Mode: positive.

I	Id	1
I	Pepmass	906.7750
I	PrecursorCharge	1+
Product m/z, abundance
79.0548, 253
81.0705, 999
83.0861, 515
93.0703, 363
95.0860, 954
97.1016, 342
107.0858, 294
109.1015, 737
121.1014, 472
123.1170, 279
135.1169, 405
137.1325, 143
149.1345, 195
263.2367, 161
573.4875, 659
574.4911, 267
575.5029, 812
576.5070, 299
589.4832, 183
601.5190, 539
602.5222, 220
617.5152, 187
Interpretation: Best ion formula, uncertain: C55H104NO8+. Elutes at 7.4 min.
Peaks: 617.5152 = C39H69O5+; 601.5190 = C39H69O4+; 589.4832 = C37H65O5+; 575.5029 = C37H67O4+; 573.4875 = C37H65O4+; 263.2367 = C18H31O+; 137.1325 = C10H17+; 135.1169 = C10H15+; 123.1170 = C9H15+; 121.1014 = C9H13+; 109.1015 = C8H13+; 107.0858 = C8H11+; 97.1016 = C7H13+; 95.0860 = C7H11+; 93.0703 = C7H9+; 83.0861 = C6H11+; 81.0705 = C6H9+; 79.0548 = C6H7+

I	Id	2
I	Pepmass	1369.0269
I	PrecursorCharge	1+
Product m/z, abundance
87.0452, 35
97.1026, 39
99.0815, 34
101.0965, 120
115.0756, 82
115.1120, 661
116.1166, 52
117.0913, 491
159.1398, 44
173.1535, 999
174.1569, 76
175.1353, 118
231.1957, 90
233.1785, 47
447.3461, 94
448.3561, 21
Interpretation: Low-mass fragments fit 117.0913 C6H13O2+, 115.1120 C7H15O+, 115.0756 C6H11O2+, 101.0965 C6H13O+. Formula: undetermined. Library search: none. Elutes at 7.2 min.

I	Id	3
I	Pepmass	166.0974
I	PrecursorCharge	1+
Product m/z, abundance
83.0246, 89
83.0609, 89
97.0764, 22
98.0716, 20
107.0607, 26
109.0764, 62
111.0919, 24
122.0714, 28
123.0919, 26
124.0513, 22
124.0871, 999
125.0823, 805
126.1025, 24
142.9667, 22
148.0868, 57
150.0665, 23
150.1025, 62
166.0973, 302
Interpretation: Ion C8H12N3O+, likely [M+H]+ of C8H11N3O; structure open. Elutes at 7.2 min.
Structure candidates for C8H11N3O [M+H]+, most likely first: 0.09 N-(2,5-dimethylpyrimidin-4-yl)acetamide, CC(=O)Nc1nc(C)ncc1C (in silico); 0.04 CC(=O)Nc1cnc(C)nc1C (in silico); 0.04 CC(=O)Nc1nc(C)cnc1C (in silico); 0.83 something else
Peaks: 166.0973 = C8H12N3O+ precursor; 148.0868 = C8H10N3+ loss of H2O; 124.0871 = C6H10N3+ loss of C2H2O; 109.0764 = C6H9N2+ loss of C2H3NO; 83.0609 = C4H7N2+ loss of C4H5NO; 83.0246 = C3H3N2O+ loss of C5H9N

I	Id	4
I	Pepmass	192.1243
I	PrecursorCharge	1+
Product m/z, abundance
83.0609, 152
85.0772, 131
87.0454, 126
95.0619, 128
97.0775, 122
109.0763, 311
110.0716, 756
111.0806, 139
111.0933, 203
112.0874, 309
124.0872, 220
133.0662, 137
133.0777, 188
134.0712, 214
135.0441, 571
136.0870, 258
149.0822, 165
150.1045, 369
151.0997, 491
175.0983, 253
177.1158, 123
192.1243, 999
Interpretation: Ion formula C9H14N5+; adduct and structure open. A better scan would help confirm this. Elutes at 6.9 min.

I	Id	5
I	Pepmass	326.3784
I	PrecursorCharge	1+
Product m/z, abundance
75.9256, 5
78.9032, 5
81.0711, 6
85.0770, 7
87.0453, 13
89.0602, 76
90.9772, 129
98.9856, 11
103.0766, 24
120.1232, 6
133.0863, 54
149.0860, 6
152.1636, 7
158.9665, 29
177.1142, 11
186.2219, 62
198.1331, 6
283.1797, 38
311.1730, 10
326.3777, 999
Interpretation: Best ion formula, uncertain: C22H48N+. Elutes at 7.1 min.

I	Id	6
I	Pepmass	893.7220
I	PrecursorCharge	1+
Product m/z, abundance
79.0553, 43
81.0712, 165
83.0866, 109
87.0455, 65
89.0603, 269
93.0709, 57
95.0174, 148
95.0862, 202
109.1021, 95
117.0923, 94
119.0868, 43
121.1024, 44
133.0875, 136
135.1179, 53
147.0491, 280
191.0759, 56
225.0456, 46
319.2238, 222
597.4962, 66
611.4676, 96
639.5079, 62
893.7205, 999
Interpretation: Best ion formula, uncertain: C55H98NaO7+. This ion alone may not settle the call. Elutes at 7.4 min.

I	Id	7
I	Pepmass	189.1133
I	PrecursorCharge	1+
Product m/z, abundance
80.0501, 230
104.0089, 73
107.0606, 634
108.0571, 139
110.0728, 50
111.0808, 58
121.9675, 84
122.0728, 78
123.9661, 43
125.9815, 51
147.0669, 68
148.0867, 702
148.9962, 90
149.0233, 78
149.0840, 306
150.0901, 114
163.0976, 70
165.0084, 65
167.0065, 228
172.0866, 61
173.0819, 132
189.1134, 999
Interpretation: Best ion formula, uncertain: C10H13N4+. Elutes at 7.1 min.
Peaks: 189.1134 = C10H13N4+ precursor; 173.0819 = C9H9N4+ loss of CH4; 172.0866 = C10H10N3+ loss of NH3; 163.0976 = C8H11N4+ loss of C2H2; 148.0867 = C8H10N3+ loss of C2H3N; 147.0669 = C7H7N4+ loss of C3H6; 107.0606 = C6H7N2+ loss of C4H6N2; 80.0501 = C5H6N+

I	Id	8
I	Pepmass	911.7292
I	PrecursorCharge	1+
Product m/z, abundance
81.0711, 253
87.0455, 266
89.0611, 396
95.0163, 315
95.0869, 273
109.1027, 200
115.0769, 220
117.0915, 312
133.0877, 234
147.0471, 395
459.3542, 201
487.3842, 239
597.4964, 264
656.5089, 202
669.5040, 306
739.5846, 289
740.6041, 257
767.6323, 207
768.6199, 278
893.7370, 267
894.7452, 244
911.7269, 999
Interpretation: Best ion formula, uncertain: C55H100NaO8+. This ion alone may not settle the call. Elutes at 6.9 min.

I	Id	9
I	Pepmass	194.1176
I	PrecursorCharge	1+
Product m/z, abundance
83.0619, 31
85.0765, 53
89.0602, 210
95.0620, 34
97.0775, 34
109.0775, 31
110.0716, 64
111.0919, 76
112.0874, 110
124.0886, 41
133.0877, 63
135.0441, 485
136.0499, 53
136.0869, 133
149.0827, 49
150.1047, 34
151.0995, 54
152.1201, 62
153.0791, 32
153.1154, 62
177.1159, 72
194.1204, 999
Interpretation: Losses from the precursor: C3H9N to 135.0441. Low-mass fragments fit 136.0869 C7H10N3+, 89.0602 C4H9O2+, 85.0765 C4H9N2+. Possible markers: 89.0602 (polyethylene glycol unit). Formula: undetermined. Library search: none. Elutes at 7.2 min.

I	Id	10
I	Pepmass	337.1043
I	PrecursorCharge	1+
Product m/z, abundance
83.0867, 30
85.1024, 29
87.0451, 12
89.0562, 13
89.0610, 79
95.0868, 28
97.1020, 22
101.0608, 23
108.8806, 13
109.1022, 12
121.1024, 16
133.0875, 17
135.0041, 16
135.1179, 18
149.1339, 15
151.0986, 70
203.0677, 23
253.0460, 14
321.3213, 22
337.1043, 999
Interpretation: Best ion formula, uncertain: C18H18NaO5+. A better scan would help confirm this. Elutes at 7.3 min.

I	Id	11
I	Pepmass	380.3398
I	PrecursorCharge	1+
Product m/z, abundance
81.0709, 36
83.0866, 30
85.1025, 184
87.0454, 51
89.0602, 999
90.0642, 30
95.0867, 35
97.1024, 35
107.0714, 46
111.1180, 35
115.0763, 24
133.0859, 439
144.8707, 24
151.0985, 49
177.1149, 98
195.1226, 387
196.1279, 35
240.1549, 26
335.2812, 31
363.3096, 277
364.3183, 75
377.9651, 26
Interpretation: Low-mass fragments fit 89.0602 C4H9O2+. Possible markers: 89.0602 (polyethylene glycol unit). Formula: undetermined. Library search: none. Elutes at 6.8 min.

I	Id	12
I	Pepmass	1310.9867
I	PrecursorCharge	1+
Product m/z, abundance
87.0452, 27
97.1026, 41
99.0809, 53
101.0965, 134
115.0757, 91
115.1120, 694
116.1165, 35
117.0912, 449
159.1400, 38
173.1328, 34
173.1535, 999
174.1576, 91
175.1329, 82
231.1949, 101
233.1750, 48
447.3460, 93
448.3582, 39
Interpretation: Low-mass fragments fit 117.0912 C6H13O2+, 115.1120 C7H15O+, 115.0757 C6H11O2+, 101.0965 C6H13O+, 99.0809 C6H11O+. Formula: undetermined. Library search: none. Elutes at 7.0 min.

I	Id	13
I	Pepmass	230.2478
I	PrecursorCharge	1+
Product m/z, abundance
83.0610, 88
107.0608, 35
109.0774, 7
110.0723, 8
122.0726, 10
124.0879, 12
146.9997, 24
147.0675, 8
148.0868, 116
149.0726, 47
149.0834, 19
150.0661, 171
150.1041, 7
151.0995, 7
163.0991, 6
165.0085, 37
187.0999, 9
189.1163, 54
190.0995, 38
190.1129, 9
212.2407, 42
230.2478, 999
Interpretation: Best ion formula, uncertain: C14H32NO+. A better scan would help confirm this. Elutes at 7.3 min.

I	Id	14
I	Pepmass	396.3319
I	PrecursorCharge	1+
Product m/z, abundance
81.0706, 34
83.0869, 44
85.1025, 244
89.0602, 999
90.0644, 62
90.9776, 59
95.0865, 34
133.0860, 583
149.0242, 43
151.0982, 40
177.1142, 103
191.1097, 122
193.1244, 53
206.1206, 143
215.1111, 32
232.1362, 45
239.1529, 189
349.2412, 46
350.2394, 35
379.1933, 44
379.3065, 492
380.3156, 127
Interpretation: Ion C20H46NO6+, likely [M+NH4]+ of C20H42O6; structure open. Class: Organooxygen compounds. A better scan would help confirm this. Elutes at 7.1 min.
Structure candidates for C20H42O6 [M+NH4]+, most likely first: 0.40 2-[2-[2-[2-(2-decoxyethoxy)ethoxy]ethoxy]ethoxy]ethanol, CCCCCCCCCCOCCOCCOCCOCCOCCO; 0.07 CCCCCCC(C)CCOCCOCCOCCOCCOCCO; 0.06 CCC(C)CCCCCCOCCOCCOCCOCCOCCO; 0.04 CC(C)CCCC(C)CCOCCOCCOCCOCCOCCO; 0.03 CC(C)CCCCCCCOCCOCCOCCOCCOCCO; 0.40 something else
Peaks: 379.3065 = C20H43O6+ loss of NH3; 89.0602 = C4H9O2+

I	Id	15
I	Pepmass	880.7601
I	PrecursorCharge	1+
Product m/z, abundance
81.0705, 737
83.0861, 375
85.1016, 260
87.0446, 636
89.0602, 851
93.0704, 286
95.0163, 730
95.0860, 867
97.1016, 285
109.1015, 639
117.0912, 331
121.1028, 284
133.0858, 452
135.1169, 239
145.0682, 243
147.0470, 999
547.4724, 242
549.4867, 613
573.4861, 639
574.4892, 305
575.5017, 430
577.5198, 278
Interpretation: Low-mass fragments fit 135.1169 C10H15+, 117.0912 C6H13O2+, 109.1015 C8H13+, 97.1016 C7H13+, 95.0860 C7H11+, 93.0704 C7H9+, 89.0602 C4H9O2+, 87.0446 C4H7O2+, 85.1016 C6H13+, 83.0861 C6H11+, 81.0705 C6H9+. Possible markers: 89.0602 (polyethylene glycol unit). Formula: undetermined. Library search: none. Elutes at 7.3 min.

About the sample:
Source given for the study: environmental samples
Mass spectrometer: Q-Exactive
Preparation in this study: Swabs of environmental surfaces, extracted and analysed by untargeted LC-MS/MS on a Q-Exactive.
Material: environmental swab
Setting: human habitat
Data set: MS Human Habitat Group 2
